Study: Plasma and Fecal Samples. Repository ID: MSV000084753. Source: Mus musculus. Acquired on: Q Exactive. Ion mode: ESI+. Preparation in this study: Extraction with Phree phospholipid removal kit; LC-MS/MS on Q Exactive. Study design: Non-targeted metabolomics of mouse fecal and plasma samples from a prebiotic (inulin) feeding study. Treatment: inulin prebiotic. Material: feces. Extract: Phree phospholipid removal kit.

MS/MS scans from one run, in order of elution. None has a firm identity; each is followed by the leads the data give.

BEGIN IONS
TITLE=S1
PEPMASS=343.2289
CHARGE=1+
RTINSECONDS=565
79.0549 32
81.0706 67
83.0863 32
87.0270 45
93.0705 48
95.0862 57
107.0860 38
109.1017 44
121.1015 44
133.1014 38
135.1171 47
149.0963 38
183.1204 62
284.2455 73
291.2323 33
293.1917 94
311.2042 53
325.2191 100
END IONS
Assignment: Mass differences fit H2O to 325.2191, CH4O to 311.2042. Fragments with one fitting formula: 149.0963 C10H13O+, 135.1171 C10H15+, 133.1014 C10H13+, 121.1015 C9H13+, 109.1017 C8H13+, 107.0860 C8H11+, 95.0862 C7H11+, 93.0705 C7H9+, 83.0863 C6H11+, 81.0706 C6H9+, 79.0549 C6H7+.

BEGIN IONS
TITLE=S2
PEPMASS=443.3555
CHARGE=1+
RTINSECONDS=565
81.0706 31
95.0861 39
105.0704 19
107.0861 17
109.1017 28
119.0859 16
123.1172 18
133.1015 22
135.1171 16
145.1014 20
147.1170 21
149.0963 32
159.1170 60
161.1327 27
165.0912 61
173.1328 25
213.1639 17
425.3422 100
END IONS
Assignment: Fragments with one fitting formula: 173.1328 C13H17+, 161.1327 C12H17+, 159.1170 C12H15+, 147.1170 C11H15+, 145.1014 C11H13+, 135.1171 C10H15+, 133.1015 C10H13+, 123.1172 C9H15+, 119.0859 C9H11+, 109.1017 C8H13+, 107.0861 C8H11+, 105.0704 C8H9+, 95.0861 C7H11+, 81.0706 C6H9+.

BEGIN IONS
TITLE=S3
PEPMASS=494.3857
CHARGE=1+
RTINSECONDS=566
81.0706 7 C6H9+
95.0862 5 C7H11+
98.9847 6
121.1017 5 C9H13+
125.0602 4 C7H9O2+
135.1172 4 C10H15+
137.0600 100 C8H9O2+
155.0107 8
161.0965 5 C11H13O+
163.0756 40 C10H11O2+
177.0913 29 C11H13O2+
373.3102 4 C25H41O2+
378.2253 8
383.2953 8 C26H39O2+
401.3056 83 C26H41O3+ (loss of C3H11NO2)
423.3272 4 C29H43O2+ (loss of H9NO3)
433.3306 37 C27H45O4+ (loss of C2H7NO)
441.3384 9 C29H45O3+ (loss of 2 H2O + NH3)
END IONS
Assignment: Tentative composition C29H52NO5+. Estimated probability 0.50.

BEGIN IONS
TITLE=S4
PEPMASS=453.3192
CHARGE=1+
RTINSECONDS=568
81.0706 1 C6H9+
95.0861 1 C7H11+
109.1018 1
115.0370 21 C3H8NaO3+
123.0444 2 C7H7O2+
149.0963 1
161.1078 1
361.2715 3 C21H38NaO3+ (loss of C3H8O3)
453.3190 100 C24H46NaO6+ (precursor)
END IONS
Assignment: Ion C24H46NaO6+, likely [M+Na]+ of C24H46O6; structure open. Estimated probability 0.70.

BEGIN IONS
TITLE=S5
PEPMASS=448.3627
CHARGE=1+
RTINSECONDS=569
81.0706 71 C6H9+
83.0862 31 C6H11+
95.0862 100 C7H11+
97.1019 24 C7H13+
107.0861 20 C8H11+
109.1017 73 C8H13+
121.1016 53 C9H13+
123.1173 28 C9H15+
135.1171 64 C10H15+
137.0601 21 C8H9O2+
149.1329 24 C11H17+
150.1280 16 C10H16N+
151.1484 19 C11H19+
177.0913 17 C11H13O2+
247.2424 62
339.2897 64 C21H39O3+
395.2952 22
413.3051 34
END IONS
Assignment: Tentatively [2-(2,3-dihydroxypropoxy)-3-hydroxypropyl] octadec-9-enoate, CCCCCCCCC=CCCCCCCCC(=O)OCC(CO)OCC(O)CO or a related isomer (C24H46O6, [M+NH4]+). Likely class: Glycerolipids. Estimated probability 0.51.
Possible structures for C24H46O6 [M+NH4]+ (probability): Diglyceryl monooleate, CCCCCCCCC=CCCCCCCCC(=O)OCC(O)COCC(O)CO: 0.23 | [2-(2,3-dihydroxypropoxy)-3-hydroxypropyl] octadec-9-enoate, CCCCCCCCC=CCCCCCCCC(=O)OCC(CO)OCC(O)CO: 0.09 | CCCCCCCCC=CCCCCCCCC(=O)OC(CO)COCC(O)CO: 0.08 | none of these: 0.60

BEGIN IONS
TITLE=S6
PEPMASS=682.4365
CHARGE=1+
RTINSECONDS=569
75.0448 14 C3H7O2+
81.0706 32 C6H9+
83.0862 21 C6H11+
85.0291 100 C4H5O2+
91.0396 74 C3H7O3+
95.0862 49 C7H11+
97.0290 51 C5H5O2+
97.1018 41 C7H13+
103.0395 7 C4H7O3+
109.1017 30 C8H13+
111.1173 20 C8H15+
123.1172 17 C9H15+
127.0393 43 C6H7O3+
137.1328 11 C10H17+
145.0498 58 C6H9O4+
163.0603 35 C6H11O5+
249.2580 14 C18H33+
267.2685 12 C18H35O+
END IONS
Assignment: Ion C33H64NO13+, likely [M+NH4]+ of C33H60O13; structure open. Estimated probability 0.71.

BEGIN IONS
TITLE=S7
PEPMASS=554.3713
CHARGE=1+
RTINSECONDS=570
79.0551 28 C6H7+
81.0706 40 C6H9+
95.0862 39 C7H11+
109.1018 38 C8H13+
120.0813 43
121.1015 28 C9H13+
142.0268 42 C6H6O4+•
143.0706 79 C7H11O3+
180.1023 57 C10H14NO2+
229.1590 28 C16H21O+
263.1642 52 C16H23O3+
341.2480 55
359.2586 100 C23H35O3+
385.2369 31
427.3222 32 C28H43O3+
491.3370 31 C29H47O6+ (loss of CH5NO2)
501.3203 56 C30H45O6+ (loss of 2 H2O + NH3)
518.3618 28
END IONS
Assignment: Tentative composition C30H52NO8+. Estimated probability 0.54.

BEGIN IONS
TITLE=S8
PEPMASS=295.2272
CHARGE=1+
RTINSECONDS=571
79.0550 22 C6H7+
81.0342 21 C5H5O+
81.0706 35 C6H9+
91.0549 16 C7H7+
93.0705 35 C7H9+
95.0497 25 C6H7O+
95.0861 22 C7H11+
105.0704 20 C8H9+
107.0860 27 C8H11+
109.1016 21 C8H13+
119.0859 14 C9H11+
121.1016 17 C9H13+
133.1015 23 C10H13+
135.1170 15 C10H15+
147.1170 20 C11H15+
151.1120 57 C10H15O+
161.1328 18 C12H17+
277.2165 100 C18H29O2+ (loss of H2O)
END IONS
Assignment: Ion C18H31O3+, likely [M+H]+ of C18H30O3; structure open. Estimated probability 0.98.

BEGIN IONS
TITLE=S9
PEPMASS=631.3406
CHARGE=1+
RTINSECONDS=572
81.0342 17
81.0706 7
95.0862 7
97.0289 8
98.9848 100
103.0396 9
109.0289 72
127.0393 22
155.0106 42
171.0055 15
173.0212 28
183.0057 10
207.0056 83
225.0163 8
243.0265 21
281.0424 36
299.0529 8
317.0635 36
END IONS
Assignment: Fragments with one fitting formula: 127.0393 C6H7O3+, 109.0289 C6H5O2+, 103.0396 C4H7O3+, 97.0289 C5H5O2+, 95.0862 C7H11+, 81.0706 C6H9+, 81.0342 C5H5O+.

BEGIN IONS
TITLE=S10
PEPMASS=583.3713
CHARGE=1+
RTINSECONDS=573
81.0706 4 C6H9+
93.0706 3
95.0861 5 C7H11+
105.0704 2
107.0861 3
109.1017 4
119.0859 3
121.1016 3
133.1013 2
135.1172 3
145.1012 2
146.0603 66 C9H8NO+
147.1170 2
159.1169 2
161.1328 2
174.0553 41 C10H8NO2+
192.0659 100 C10H10NO3+
357.2794 16 C24H37O2+
END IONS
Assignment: Ion C34H51N2O6+, likely [M+NH4]+ of C34H47NO6; structure open. Likely class: Steroids and steroid derivatives. Estimated probability 0.80.
Possible structures for C34H47NO6 [M+NH4]+ (probability): CC(CCC(=O)O)C1CCC2C3C(O)CC4CC(OC(=O)CC5C(=O)Nc6ccccc65)CCC4(C)C3CCC12C (in silico): 0.13 | CC(CCC(=O)O)C1CCC2C3CC(O)C4CC(OC(=O)CC5C(=O)Nc6ccccc65)CCC4(C)C3CCC12C (in silico): 0.07 | none of these: 0.80

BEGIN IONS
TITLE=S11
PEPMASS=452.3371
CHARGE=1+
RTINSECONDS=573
81.0705 21 C6H9+
93.0704 9 C7H9+
95.0861 19 C7H11+
107.0860 13 C8H11+
109.1016 17 C8H13+
120.0117 22
120.9957 9
121.1015 13 C9H13+
123.1171 8 C9H15+
135.1170 12 C10H15+
138.0221 14
149.1326 12 C11H17+
161.1326 7 C12H17+
162.0220 100
163.1482 7 C12H19+
180.0326 8
339.2683 11 C24H35O+
357.2789 95 C24H37O2+ (loss of C2H9NO3)
END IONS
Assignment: Ion C26H46NO5+, likely [M+NH4]+ of C26H42O5; structure open. Estimated probability 0.86.
Possible structures for C26H42O5 [M+NH4]+ (probability): CC(=O)OC1CC2CC(O)CCC2(C)C2CCC3(C)C(C(C)CCC(=O)O)CCC3C12: 0.19 | CC(=O)OC1CC2C(CCC3CC(O)CCC32C)C2CCC(C(C)CCC(=O)O)C12C: 0.13 | CC(=O)OC1CCC2(C)C(C1)CC(O)C1C2CCC2(C)C(C(C)CCC(=O)O)CCC12: 0.03 | none of these: 0.65

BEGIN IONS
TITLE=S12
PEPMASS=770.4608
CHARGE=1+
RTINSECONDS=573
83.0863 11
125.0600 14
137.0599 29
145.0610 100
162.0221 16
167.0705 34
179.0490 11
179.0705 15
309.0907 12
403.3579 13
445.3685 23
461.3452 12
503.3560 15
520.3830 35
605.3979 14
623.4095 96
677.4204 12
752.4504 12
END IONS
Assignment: Mass differences fit H2O to 752.4504. Fragments with one fitting formula: 145.0610 C5H9N2O3+, 125.0600 C7H9O2+, 83.0863 C6H11+.

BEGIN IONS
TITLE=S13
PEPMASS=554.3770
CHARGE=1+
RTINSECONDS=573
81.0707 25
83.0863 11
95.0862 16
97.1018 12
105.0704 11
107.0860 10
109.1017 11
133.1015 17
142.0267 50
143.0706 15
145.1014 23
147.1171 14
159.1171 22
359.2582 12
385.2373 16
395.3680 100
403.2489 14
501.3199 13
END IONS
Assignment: Fragments with one fitting formula: 159.1171 C12H15+, 147.1171 C11H15+, 145.1014 C11H13+, 143.0706 C7H11O3+, 133.1015 C10H13+, 109.1017 C8H13+, 107.0860 C8H11+, 105.0704 C8H9+, 97.1018 C7H13+, 95.0862 C7H11+, 83.0863 C6H11+, 81.0707 C6H9+.

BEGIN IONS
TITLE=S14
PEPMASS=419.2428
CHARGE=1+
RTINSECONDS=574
81.0706 13 C6H9+
83.0862 5 C6H11+
93.0705 7 C7H9+
95.0861 19 C7H11+
97.1018 7 C7H13+
107.0861 7 C8H11+
109.1017 10 C8H13+
119.0859 5 C9H11+
123.1172 9 C9H15+
133.1015 5 C10H13+
151.1120 6 C10H15O+
195.1018 7 C11H15O3+
197.0811 100 C10H13O4+
231.1017 10 C14H15O3+
235.0964 5 C13H15O4+
237.1123 8 C13H17O4+
333.3270 11
401.2292 6
END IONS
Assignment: Ion C24H35O6+, likely [M+H]+ of C24H34O6; structure open. Likely class: Prenol lipids. Estimated probability 0.84.
Possible structures for C24H34O6 [M+H]+ (probability): COC1=C(OC)C(=O)C(CC=C(C)CCC=C(C)CCCC(C)C(=O)O)=C(C)C1=O (in silico): 0.11 | none of these: 0.89

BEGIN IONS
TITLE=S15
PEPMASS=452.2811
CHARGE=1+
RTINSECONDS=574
81.0706 21 C6H9+
93.0705 10 C7H9+
95.0862 21 C7H11+
97.1018 8 C7H13+
107.0861 14 C8H11+
109.1017 17 C8H13+
120.0118 21 C3H6NO2S+
120.9959 8 C3H5O3S+
121.1016 12 C9H13+
123.1173 8 C9H15+
125.0964 8 C8H13O+
135.1171 10 C10H15+
138.0223 13 C3H8NO3S+
149.1328 11 C11H17+
162.0222 100 C5H8NO3S+
180.0328 10 C5H10NO4S+
204.1750 7 C14H22N+
357.2793 54 C24H37O2+ (loss of CH5NO2S)
END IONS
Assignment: Tentative composition C25H42NO4S+. Estimated probability 0.74.
Possible structures for C25H41NO4S [M+H]+ (probability): CC(=O)NC(CS(=O)CC=C(C)CCC=C(C)CCC=C(C)CCC=C(C)C)C(=O)O: 0.52 | none of these: 0.48

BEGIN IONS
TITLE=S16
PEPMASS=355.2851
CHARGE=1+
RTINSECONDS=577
81.0706 12 C6H9+
83.0863 5 C6H11+
93.0705 4 C7H9+
95.0862 13 C7H11+
97.1018 5 C7H13+
107.0861 4 C8H11+
109.1017 8 C8H13+
119.0860 4 C9H11+
121.1017 4 C9H13+
133.1014 4 C10H13+
145.1014 5 C11H13+
147.1171 4 C11H15+
155.1433 5 C10H19O+
245.2267 4 C18H29+
265.2724 4
309.2578 7
337.2554 4
355.2834 100 C21H39O4+ (precursor)
END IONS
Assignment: Tentatively the lipid MG 18:2 (C21H38O4, [M+H]+). Estimated probability 0.56.

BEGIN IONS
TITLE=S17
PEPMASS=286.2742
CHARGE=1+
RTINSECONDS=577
76.0763 2
81.0706 17 C6H9+
83.0862 10 C6H11+
85.1019 11 C6H13+
95.0862 22 C7H11+
97.1018 11 C7H13+
98.1052 2
109.1017 13 C8H13+
111.1174 6 C8H15+
121.1016 2
123.1173 5 C9H15+
135.1170 2
137.1330 3
218.1991 3
268.2640 23 C17H34NO+ (loss of H2O)
268.2995 7
269.2478 75 C17H33O2+ (loss of NH3)
286.2745 100 C17H36NO2+ (precursor)
END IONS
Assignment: Likely Pentadecanoyl Ethanolamide, CCCCCCCCCCCCCCC(=O)NCCO or a close isomer (C17H35NO2, [M+H]+). Likely class: Organonitrogen compounds. Estimated probability 0.79.
Possible structures for C17H35NO2 [M+H]+ (probability): Pentadecanoyl Ethanolamide, CCCCCCCCCCCCCCC(=O)NCCO: 0.10 | none of these: 0.90

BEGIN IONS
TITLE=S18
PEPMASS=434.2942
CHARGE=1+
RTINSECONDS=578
76.0223 6 C2H6NS+
89.0062 15 C3H5OS+
95.0861 7 C7H11+
107.0166 13 C3H7O2S+
114.0377 6 C5H8NS+
120.0118 41 C3H6NO2S+
122.0274 38 C3H8NO2S+
132.0480 13 C5H10NOS+
133.0320 10 C5H9O2S+
160.0429 19 C6H10NO2S+
161.0268 9 C6H9O3S+
178.0534 14 C6H12NO3S+
179.0375 100 C6H11O4S+
196.0641 67 C6H14NO4S+
256.2636 10 C16H34NO+
313.2739 13 C19H37O3+
326.2692 33 C19H36NO3+
358.2413 52 C19H36NO3S+ (loss of C3H8O2)
END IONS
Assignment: Tentatively CCCCCCCCCCCCCCCC(=O)NC(CSCC(O)CO)C(=O)O or a related isomer (C22H43NO5S, [M+H]+). Likely class: Carboxylic acids and derivatives. Estimated probability 0.51.
Possible structures for C22H43NO5S [M+H]+ (probability): CCCCCCCCCCCCCCCC(=O)NC(CSCC(O)CO)C(=O)O: 0.51 | CCCCCCCCCCCCCCCC(=O)NC(CSC(CO)CO)C(=O)O: 0.09 | none of these: 0.40

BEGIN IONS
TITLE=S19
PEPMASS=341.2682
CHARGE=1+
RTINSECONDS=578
79.0549 12 C6H7+
81.0705 24 C6H9+
93.0705 24 C7H9+
95.0861 24 C7H11+
107.0860 21 C8H11+
109.1016 14 C8H13+
121.1015 55 C9H13+
133.1014 15 C10H13+
135.1170 44 C10H15+
147.1170 13 C11H15+
149.1327 19 C11H17+
159.1170 15 C12H15+
161.1326 12 C12H17+
241.1951 14 C18H25+
259.2059 14 C18H27O+ (loss of C2H10O3)
277.2164 100 C18H29O2+ (loss of C2H8O2)
309.2424 20 C19H33O3+ (loss of CH4O)
323.2736 51
END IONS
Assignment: Ion C20H37O4+, likely [M+H]+ of C20H36O4; structure open. Estimated probability 0.83.
Possible structures for C20H36O4 [M+H]+ (probability): dimethyl (E)-octadec-9-enedioate, COC(=O)CCCCCCCC=CCCCCCCCC(=O)OC: 0.34 | none of these: 0.66

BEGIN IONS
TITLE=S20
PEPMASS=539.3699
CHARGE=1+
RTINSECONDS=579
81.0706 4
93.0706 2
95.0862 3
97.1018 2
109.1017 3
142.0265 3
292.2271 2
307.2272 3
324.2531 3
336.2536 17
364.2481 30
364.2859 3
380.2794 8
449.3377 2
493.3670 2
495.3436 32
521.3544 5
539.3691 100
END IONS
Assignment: Formula candidates: C29H51N2O7+ 0.86. The first would be C29H50N2O7 as [M+H]+. If C29H51N2O7+: assigned ions: 495.3436 C27H47N2O6+, 493.3670 C28H49N2O5+, 449.3377 C26H45N2O4+, 380.2794 C22H38NO4+, 364.2859 C22H38NO3+, 364.2481 C21H34NO4+, 336.2536 C20H34NO3+, 324.2531 C19H34NO3+, 307.2272 C19H31O3+, 292.2271 C18H30NO2+, 109.1017 C8H13+, 97.1018 C7H13+, 95.0862 C7H11+, 93.0706 C7H9+, 81.0706 C6H9+.

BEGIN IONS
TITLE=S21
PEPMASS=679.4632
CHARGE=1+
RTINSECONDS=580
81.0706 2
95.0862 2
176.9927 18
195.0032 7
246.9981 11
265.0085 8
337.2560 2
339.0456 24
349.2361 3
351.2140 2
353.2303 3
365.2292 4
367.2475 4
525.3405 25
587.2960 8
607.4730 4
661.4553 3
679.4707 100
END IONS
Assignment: Mass differences fit H2O to 661.4553. Fragments with one fitting formula: 95.0862 C7H11+, 81.0706 C6H9+.

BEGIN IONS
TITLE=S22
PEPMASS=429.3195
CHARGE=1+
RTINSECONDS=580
81.0706 2 C6H9+
95.0861 2 C7H11+
109.1016 1
115.0370 26 C3H8NaO3+
121.1016 1
149.0964 39 C10H13O+
159.1172 1
189.1275 1
337.2717 2 C19H38NaO3+ (loss of C3H8O3)
411.3669 2
429.3192 100 C22H46NaO6+ (precursor)
END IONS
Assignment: Ion C22H46NaO6+, likely [M+Na]+ of C22H46O6; structure open. Estimated probability 0.74.

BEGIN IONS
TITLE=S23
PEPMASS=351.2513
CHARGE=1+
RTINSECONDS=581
81.0705 2 C6H9+
93.0703 1
95.0861 3 C7H11+
107.0860 2
109.1016 2 C8H13+
119.0860 2
121.1015 2
123.0444 52 C7H7O2+
137.0603 2
209.1153 2
223.1310 2
237.1463 4 C12H22NaO3+
306.2794 4
319.2272 13
333.2421 2
333.2796 6
333.3267 2
351.2511 100 C19H36NaO4+ (precursor)
END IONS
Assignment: Tentatively the lipid FA 18:1;O2 methyl ester (C19H36O4, [M+Na]+). Another ion of the same compound would help confirm this. Estimated probability 0.61.

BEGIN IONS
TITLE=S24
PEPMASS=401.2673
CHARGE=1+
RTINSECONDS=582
81.0706 4 C6H9+
95.0862 7 C7H11+
107.0861 4
109.1017 4
121.1016 4
123.1171 3
135.1170 4 C10H15+
137.0461 6
149.0964 8 C10H13O+
149.1326 4
151.0756 100 C9H11O2+
177.0912 14 C11H13O2+
191.1069 67 C12H15O2+
203.1068 3
205.1226 25 C13H17O2+
263.2006 4
383.2575 6 C25H35O3+ (loss of H2O)
401.2680 7 C25H37O4+ (precursor)
END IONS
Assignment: Tentatively 11'-carboxy-gamma-tocotrienol, CC(=CCCC1(C)CCc2cc(O)c(C)c(C)c2O1)CCC=C(C)CCC(=O)O (C25H36O4, [M+H]+). Likely class: Prenol lipids. Estimated probability 0.58.
Possible structures for C25H36O4 [M+H]+ (probability): 11'-carboxy-gamma-tocotrienol, CC(=CCCC1(C)CCc2cc(O)c(C)c(C)c2O1)CCC=C(C)CCC(=O)O: 0.58 | none of these: 0.42

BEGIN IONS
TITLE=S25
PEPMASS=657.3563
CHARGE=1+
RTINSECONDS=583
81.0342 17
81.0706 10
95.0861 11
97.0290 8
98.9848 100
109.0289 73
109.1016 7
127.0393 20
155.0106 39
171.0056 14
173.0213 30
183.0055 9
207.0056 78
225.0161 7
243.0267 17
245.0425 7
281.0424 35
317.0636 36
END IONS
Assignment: Fragments with one fitting formula: 127.0393 C6H7O3+, 109.1016 C8H13+, 109.0289 C6H5O2+, 97.0290 C5H5O2+, 95.0861 C7H11+, 81.0706 C6H9+, 81.0342 C5H5O+.
